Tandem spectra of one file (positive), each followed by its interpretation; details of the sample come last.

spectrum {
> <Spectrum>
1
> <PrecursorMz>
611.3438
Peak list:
120.081: 17 [C8H10N+], 159.115: 12, 301.158: 15 [C22H21O+], 344.176: 28 [C22H22N3O+], 345.182: 12, 462.276: 11 [C28H36N3O3+]
468.252: 53, 469.253: 22, 593.341: 38, 594.341: 17 [C33H46N4O6+•], 595.347: 10, 608.313: 11
609.319: 13, 611.345: 100 [precursor]
}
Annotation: Ion C33H47N4O7+, likely [M+H]+ of C33H46N4O7; structure open. Class: Tetrapyrroles and derivatives. A better scan would help confirm this. Confidence 0.91. Observed at 236 s.

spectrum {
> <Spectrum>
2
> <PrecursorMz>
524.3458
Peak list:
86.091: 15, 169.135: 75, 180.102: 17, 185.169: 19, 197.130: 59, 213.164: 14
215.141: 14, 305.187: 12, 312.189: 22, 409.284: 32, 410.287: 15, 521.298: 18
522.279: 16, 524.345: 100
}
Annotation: Best ion formula, uncertain: C26H46N5O6+. Observed at 232 s.

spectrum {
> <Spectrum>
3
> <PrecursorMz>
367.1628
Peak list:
121.101: 3 [C9H13+], 153.090: 3 [C9H13O2+], 221.032: 3 [C11H6N2NaO2+], 252.101: 4, 267.171: 3, 270.110: 41 [C14H17NNaO3+ loss of C5H7NO]
271.114: 6, 293.687: 3, 331.191: 5, 349.191: 5, 350.195: 4, 365.144: 5
365.201: 4, 367.164: 100 [precursor]
}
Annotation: Best ion formula, uncertain: C19H24N2NaO4+. Confidence 0.61. Observed at 233 s.
Structure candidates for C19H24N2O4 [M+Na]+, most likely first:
  O=C(O)C1CCCN1C(=O)C1CCN(C(=O)Cc2ccccc2)CC1 (in silico), p=0.08
  COc1cc2c(cc1OC)CN(C(=O)CCc1c(C)noc1C)CC2, p=0.08
  none of these, p=0.84

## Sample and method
Sample origin: Mus musculus
MS platform: maXis
Preparation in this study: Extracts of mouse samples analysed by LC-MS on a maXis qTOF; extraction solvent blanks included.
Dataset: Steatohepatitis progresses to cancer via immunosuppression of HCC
